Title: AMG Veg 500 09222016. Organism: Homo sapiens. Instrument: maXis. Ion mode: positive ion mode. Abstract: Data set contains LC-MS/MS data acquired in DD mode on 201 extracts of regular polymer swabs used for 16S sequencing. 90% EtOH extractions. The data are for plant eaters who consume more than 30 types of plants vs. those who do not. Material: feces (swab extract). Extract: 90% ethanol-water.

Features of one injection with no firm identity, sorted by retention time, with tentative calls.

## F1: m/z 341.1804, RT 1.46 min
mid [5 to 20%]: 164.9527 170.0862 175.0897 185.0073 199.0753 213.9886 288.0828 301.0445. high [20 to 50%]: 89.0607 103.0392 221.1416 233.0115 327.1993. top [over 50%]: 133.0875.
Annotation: Small ions: 103.0392 C4H7O3+. Formula: undetermined. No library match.

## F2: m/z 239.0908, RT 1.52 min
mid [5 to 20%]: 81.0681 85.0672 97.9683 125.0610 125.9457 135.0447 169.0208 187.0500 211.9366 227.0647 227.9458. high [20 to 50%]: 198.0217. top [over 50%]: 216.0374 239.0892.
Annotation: Formula: undetermined. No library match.

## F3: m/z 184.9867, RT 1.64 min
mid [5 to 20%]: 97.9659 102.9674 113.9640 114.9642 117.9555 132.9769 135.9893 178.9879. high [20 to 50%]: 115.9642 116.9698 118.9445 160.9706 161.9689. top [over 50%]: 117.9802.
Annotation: Reads as inorganic or metal-containing ion. Estimated probability 0.65.

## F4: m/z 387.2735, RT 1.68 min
mid [5 to 20%]: 121.1012 [C9H13+] 133.0860 147.0681 177.1130 178.1200 [C9H17NNaO+] 255.0548 269.0169 283.1843 335.3911 352.1461. high [20 to 50%]: 89.0597 206.1399 371.2294. top [over 50%]: 205.1311 [C10H18N2NaO+].
Annotation: Best ion formula, uncertain: C20H36N4NaO2+. A better scan would help confirm this. Estimated probability 0.76.

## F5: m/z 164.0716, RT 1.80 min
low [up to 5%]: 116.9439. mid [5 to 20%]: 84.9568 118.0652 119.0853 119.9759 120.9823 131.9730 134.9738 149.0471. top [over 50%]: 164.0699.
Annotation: Precursor loses CH2O2 to 118.0652. Small ions: 118.0652 C8H8N+. Formula: undetermined. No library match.

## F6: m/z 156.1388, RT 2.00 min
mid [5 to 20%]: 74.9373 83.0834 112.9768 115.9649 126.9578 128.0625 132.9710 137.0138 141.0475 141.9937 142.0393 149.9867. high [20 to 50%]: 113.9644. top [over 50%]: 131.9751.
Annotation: Best ion formula, uncertain: C9H18NO+. Much of the strong signal is not assigned to this ion.

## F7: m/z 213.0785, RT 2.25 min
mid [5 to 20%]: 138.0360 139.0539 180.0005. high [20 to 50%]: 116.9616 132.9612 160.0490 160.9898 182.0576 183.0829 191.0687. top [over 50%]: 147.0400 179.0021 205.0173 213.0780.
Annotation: Formula: undetermined. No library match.

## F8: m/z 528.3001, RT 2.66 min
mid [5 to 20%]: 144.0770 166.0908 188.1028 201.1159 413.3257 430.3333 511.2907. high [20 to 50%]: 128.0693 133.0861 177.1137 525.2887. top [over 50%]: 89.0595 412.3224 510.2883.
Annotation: Precursor loses H2O to 510.2883. Small ions: 144.0770 C5H10N3O2+, 133.0861 C6H13O3+, 89.0595 C4H9O2+. Often a marker: 133.0861 (polyethylene glycol unit), 89.0595 (polyethylene glycol unit); isomers are possible. Formula: undetermined. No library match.
